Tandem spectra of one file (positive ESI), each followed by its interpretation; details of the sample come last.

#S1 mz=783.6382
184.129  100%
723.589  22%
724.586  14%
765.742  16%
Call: Composition C45H88N2O6P+; not identified further. This scan alone may not settle the call. Much of the strong signal is not assigned to this ion. Eluted at 20.8 min.

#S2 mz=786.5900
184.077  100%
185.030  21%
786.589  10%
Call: Ion formula probably C44H83NO8P+. What was isolated is the M+2 isotope of that ion. Eluted at 20.0 min.

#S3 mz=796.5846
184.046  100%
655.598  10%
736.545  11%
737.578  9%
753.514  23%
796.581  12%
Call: Ion formula probably C45H83NO8P+. This scan alone may not settle the call. Eluted at 20.0 min.

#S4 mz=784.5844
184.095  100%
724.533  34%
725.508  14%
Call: Ion formula probably C44H83NO8P+. This scan alone may not settle the call. Eluted at 20.4 min.

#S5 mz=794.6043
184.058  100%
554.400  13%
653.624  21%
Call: Ion formula probably C46H85NO7P+. Eluted at 21.2 min.

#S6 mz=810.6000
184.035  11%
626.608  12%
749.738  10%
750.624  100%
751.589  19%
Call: Composition C46H85NO8P+; not identified further. This scan alone may not settle the call. Eluted at 21.0 min.

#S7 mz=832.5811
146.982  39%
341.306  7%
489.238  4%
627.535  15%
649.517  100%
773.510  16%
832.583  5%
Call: Assigned ions: 773.510 C43H75NaO8P+, 627.535 C41H71O4+, 489.238 C25H39NaO6P+, 341.306 C21H41O3+, 146.982 C2H5NaO4P+. Tentatively the lipid PC 38:4 (C46H84NO8P, [M+Na]+). Eluted at 20.8 min.

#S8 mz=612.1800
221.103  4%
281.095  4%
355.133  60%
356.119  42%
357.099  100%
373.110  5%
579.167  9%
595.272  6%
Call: Likely siloxane background ion. This scan alone may not settle the call. Eluted at 20.5 min.

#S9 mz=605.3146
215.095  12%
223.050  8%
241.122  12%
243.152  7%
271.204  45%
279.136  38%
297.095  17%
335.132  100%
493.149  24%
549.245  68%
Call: Composition C33H51O6P2+; not identified further. This scan alone may not settle the call. Eluted at 20.7 min.

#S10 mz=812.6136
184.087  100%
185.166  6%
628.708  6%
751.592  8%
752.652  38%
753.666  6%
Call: Ion formula probably C46H87NO8P+. This scan alone may not settle the call. Eluted at 21.1 min.

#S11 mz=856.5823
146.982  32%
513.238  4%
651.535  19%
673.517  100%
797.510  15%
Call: Main product ions: 797.510 C45H75NaO8P+, 513.238 C27H39NaO6P+, 146.982 C2H5NaO4P+. Tentatively the lipid PC 40:6 (C48H84NO8P, [M+Na]+). Eluted at 20.4 min.

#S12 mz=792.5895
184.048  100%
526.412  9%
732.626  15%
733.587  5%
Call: Ion formula probably C46H83NO7P+. Eluted at 20.0 min.

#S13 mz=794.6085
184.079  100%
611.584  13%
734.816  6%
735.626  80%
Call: Ion formula probably C46H85NO7P+. This scan alone may not settle the call. Much of the strong signal is not assigned to this ion. Eluted at 20.1 min.

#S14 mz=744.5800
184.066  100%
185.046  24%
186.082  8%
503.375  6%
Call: Ion formula probably C42H81NO7P+. What was isolated is the M+2 isotope of that ion. Eluted at 20.1 min.

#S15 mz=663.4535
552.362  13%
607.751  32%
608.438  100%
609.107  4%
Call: Composition C42H64O4P+; not identified further. This scan alone may not settle the call. Eluted at 21.2 min.

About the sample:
Instrument: LTQ Velos ETD
Run type: pooled QC
Method: LC-MS/MS lipidomics, positive mode
Data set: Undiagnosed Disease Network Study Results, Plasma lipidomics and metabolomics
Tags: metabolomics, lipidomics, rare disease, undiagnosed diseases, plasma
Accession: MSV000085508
